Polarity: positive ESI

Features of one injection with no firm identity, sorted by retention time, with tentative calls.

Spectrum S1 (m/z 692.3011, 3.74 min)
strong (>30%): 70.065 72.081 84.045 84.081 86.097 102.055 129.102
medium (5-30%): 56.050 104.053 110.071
By mass alone: 129.102 C6H13N2O+, 110.071 C5H8N3+, 102.055 C4H8NO2+, 86.097 C5H12N+, 84.081 C5H10N+, 84.045 C4H6NO+, 72.081 C4H10N+, 70.065 C4H8N+, 56.050 C3H6N+.

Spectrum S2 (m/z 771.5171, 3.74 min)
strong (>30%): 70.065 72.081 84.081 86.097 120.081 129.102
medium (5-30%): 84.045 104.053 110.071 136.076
By mass alone: 136.076 C8H10NO+, 120.081 C8H10N+, 110.071 C5H8N3+, 86.097 C5H12N+, 84.081 C5H10N+, 84.045 C4H6NO+, 72.081 C4H10N+, 70.065 C4H8N+.

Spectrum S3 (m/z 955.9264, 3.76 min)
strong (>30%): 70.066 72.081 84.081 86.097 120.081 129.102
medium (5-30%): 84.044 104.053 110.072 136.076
By mass alone: 136.076 C8H10NO+, 129.102 C6H13N2O+, 120.081 C8H10N+, 86.097 C5H12N+, 84.081 C5H10N+, 84.044 C4H6NO+, 72.081 C4H10N+, 70.066 C4H8N+.

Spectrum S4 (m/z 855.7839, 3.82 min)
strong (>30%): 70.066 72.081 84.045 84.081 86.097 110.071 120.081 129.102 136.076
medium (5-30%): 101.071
By mass alone: 136.076 C8H10NO+, 129.102 C6H13N2O+, 120.081 C8H10N+, 110.071 C5H8N3+, 101.071 C4H9N2O+, 86.097 C5H12N+, 84.081 C5H10N+, 84.045 C4H6NO+, 72.081 C4H10N+, 70.066 C4H8N+.

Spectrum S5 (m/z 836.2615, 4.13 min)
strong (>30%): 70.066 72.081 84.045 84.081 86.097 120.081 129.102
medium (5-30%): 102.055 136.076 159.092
By mass alone: 159.092 C10H11N2+, 136.076 C8H10NO+, 129.102 C6H13N2O+, 120.081 C8H10N+, 102.055 C4H8NO2+, 86.097 C5H12N+, 84.081 C5H10N+, 84.045 C4H6NO+, 72.081 C4H10N+, 70.066 C4H8N+.

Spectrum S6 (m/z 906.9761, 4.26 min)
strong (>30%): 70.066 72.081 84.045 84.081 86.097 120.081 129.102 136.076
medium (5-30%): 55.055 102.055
By mass alone: 136.076 C8H10NO+, 129.102 C6H13N2O+, 120.081 C8H10N+, 102.055 C4H8NO2+, 86.097 C5H12N+, 84.081 C5H10N+, 84.045 C4H6NO+, 72.081 C4H10N+, 70.066 C4H8N+, 55.055 C4H7+.

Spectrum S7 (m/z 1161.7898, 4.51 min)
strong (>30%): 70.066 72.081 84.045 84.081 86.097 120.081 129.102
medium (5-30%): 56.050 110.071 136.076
By mass alone: 136.076 C8H10NO+, 129.102 C6H13N2O+, 120.081 C8H10N+, 110.071 C5H8N3+, 86.097 C5H12N+, 84.081 C5H10N+, 84.045 C4H6NO+, 72.081 C4H10N+, 70.066 C4H8N+, 56.050 C3H6N+.

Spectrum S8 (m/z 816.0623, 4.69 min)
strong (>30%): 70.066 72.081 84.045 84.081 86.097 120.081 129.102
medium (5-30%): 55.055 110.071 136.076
By mass alone: 136.076 C8H10NO+, 129.102 C6H13N2O+, 120.081 C8H10N+, 110.071 C5H8N3+, 86.097 C5H12N+, 84.081 C5H10N+, 84.045 C4H6NO+, 72.081 C4H10N+, 70.066 C4H8N+, 55.055 C4H7+.

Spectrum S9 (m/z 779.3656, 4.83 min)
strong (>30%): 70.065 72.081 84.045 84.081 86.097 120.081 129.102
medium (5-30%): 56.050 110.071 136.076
By mass alone: 136.076 C8H10NO+, 129.102 C6H13N2O+, 120.081 C8H10N+, 110.071 C5H8N3+, 86.097 C5H12N+, 84.081 C5H10N+, 84.045 C4H6NO+, 72.081 C4H10N+, 70.065 C4H8N+, 56.050 C3H6N+.

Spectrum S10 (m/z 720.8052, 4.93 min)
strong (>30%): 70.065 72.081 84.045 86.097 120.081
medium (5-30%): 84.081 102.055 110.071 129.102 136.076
By mass alone: 136.076 C8H10NO+, 129.102 C6H13N2O+, 120.081 C8H10N+, 110.071 C5H8N3+, 102.055 C4H8NO2+, 86.097 C5H12N+, 84.081 C5H10N+, 84.045 C4H6NO+, 72.081 C4H10N+, 70.065 C4H8N+.

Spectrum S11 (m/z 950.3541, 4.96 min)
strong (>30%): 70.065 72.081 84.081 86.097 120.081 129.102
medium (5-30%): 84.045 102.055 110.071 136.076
By mass alone: 136.076 C8H10NO+, 129.102 C6H13N2O+, 120.081 C8H10N+, 110.071 C5H8N3+, 102.055 C4H8NO2+, 86.097 C5H12N+, 84.081 C5H10N+, 84.045 C4H6NO+, 72.081 C4H10N+, 70.065 C4H8N+.

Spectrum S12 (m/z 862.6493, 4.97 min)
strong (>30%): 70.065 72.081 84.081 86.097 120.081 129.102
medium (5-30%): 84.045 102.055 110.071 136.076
By mass alone: 136.076 C8H10NO+, 129.102 C6H13N2O+, 120.081 C8H10N+, 110.071 C5H8N3+, 102.055 C4H8NO2+, 86.097 C5H12N+, 84.081 C5H10N+, 84.045 C4H6NO+, 72.081 C4H10N+, 70.065 C4H8N+.

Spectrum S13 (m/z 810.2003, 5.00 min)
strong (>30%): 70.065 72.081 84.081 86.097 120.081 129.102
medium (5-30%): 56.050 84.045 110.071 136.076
By mass alone: 129.102 C6H13N2O+, 120.081 C8H10N+, 110.071 C5H8N3+, 86.097 C5H12N+, 84.081 C5H10N+, 84.045 C4H6NO+, 72.081 C4H10N+, 70.065 C4H8N+, 56.050 C3H6N+.

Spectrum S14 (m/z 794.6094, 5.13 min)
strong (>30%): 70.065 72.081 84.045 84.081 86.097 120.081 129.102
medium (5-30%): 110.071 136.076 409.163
By mass alone: 136.076 C8H10NO+, 129.102 C6H13N2O+, 120.081 C8H10N+, 110.071 C5H8N3+, 86.097 C5H12N+, 84.081 C5H10N+, 84.045 C4H6NO+, 72.081 C4H10N+, 70.065 C4H8N+.

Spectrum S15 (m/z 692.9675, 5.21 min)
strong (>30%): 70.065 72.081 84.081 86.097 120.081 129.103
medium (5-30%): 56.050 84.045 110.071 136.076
By mass alone: 136.076 C8H10NO+, 129.103 C6H13N2O+, 120.081 C8H10N+, 110.071 C5H8N3+, 86.097 C5H12N+, 84.081 C5H10N+, 84.045 C4H6NO+, 72.081 C4H10N+, 70.065 C4H8N+, 56.050 C3H6N+.
